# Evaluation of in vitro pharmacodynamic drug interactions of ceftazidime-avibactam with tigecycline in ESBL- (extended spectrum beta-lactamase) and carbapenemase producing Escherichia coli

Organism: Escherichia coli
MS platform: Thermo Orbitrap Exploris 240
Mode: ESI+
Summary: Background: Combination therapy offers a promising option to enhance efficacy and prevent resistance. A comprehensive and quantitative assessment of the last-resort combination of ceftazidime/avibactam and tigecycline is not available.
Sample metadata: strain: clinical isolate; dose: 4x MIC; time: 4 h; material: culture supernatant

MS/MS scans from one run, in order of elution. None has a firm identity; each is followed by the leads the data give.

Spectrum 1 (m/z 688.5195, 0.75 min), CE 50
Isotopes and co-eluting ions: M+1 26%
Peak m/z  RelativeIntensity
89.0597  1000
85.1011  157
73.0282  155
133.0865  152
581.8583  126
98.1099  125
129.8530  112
[M+NH4]+ of C34H70O12; a weak lead is CCCCCCCCCCCCOCCOCCOCCOCCOCCOCCOCCOCCOCCOCCOCCO or something close to it. Class: Organooxygen compounds.
Possible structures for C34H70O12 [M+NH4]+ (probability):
- CCCCCCCCCCCCOCCOCCOCCOCCOCCOCCOCCOCCOCCOCCOCCO, p=0.56
- none of these, p=0.44
Peaks:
- m/z 73.0282 C3H5O2+
- m/z 85.1011 C6H13+
- m/z 89.0597 C4H9O2+
- m/z 133.0865 C6H13O3+

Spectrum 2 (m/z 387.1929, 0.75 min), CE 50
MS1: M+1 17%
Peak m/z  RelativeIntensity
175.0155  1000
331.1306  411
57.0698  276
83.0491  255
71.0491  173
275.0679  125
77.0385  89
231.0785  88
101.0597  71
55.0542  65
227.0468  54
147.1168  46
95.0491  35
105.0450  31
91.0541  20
Tentative composition C21H27N2O5+.

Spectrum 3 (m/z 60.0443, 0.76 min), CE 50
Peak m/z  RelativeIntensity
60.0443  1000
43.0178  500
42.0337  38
The ion is C2H6NO+.
Peaks:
- m/z 42.0337 C2H4N+
- m/z 43.0178 C2H3O+
- m/z 60.0443 C2H6NO+ (precursor)

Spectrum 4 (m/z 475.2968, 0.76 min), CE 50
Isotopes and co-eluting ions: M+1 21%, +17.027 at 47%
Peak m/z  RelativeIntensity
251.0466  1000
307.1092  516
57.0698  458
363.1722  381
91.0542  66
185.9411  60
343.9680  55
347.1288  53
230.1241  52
[M+H]+ of C28H43O4P; best candidate, uncertain: bis(2,4-ditert-butylphenyl) hydrogen phosphate, CC(C)(C)c1ccc(OP(=O)(O)Oc2ccc(C(C)(C)C)cc2C(C)(C)C)c(C(C)(C)C)c1. Class: Organic phosphoric acids and derivatives.
Possible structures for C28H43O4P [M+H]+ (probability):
- bis(2,4-ditert-butylphenyl) hydrogen phosphate, CC(C)(C)c1ccc(OP(=O)(O)Oc2ccc(C(C)(C)C)cc2C(C)(C)C)c(C(C)(C)C)c1, p=0.53
- none of these, p=0.47
Peaks:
- m/z 57.0698 C4H9+
- m/z 91.0542 C7H7+
- m/z 251.0466 C12H12O4P+
- m/z 307.1092 C16H20O4P+
- m/z 363.1722 C20H28O4P+

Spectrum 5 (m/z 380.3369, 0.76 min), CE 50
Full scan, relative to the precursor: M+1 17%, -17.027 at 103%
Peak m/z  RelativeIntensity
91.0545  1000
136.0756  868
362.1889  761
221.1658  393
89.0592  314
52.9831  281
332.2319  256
Tentative composition C20H46NO5+. A better scan would help confirm this.

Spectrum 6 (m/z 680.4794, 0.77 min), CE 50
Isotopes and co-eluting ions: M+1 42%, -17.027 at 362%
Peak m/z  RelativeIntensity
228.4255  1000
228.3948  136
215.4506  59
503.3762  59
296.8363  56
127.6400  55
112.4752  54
Tentative composition C42H67NO4P+. A better scan would help confirm this. Much of the strong signal is not assigned to this ion.

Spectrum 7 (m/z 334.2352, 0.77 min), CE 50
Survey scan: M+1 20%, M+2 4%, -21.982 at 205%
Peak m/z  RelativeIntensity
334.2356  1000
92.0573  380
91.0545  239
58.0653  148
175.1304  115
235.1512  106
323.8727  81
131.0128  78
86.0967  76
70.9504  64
The ion is C18H33NNaO3+. Another ion of the same compound would help confirm this.

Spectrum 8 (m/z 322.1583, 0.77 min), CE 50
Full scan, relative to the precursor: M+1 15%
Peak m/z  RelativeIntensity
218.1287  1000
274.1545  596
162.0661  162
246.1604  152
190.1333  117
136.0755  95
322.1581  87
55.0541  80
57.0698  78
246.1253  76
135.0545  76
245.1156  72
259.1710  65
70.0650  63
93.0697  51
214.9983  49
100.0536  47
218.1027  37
Losses from the precursor: CH4S to 274.1545. Tentative formulas, best first: C16H24N3O2S+ (score 0.82, explains 76%). The first would be C16H23N3O2S as [M+H]+. If C16H24N3O2S+: fragment formulas: 274.1545 C15H20N3O2+, 246.1604 C14H20N3O+, 218.1287 C12H16N3O+, 190.1333 C11H16N3+, 162.0661 C8H8N3O+, 136.0755 C8H10NO+, 135.0545 C7H7N2O+, 93.0697 C7H9+, 70.0650 C4H8N+, 57.0698 C4H9+, 55.0541 C4H7+. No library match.
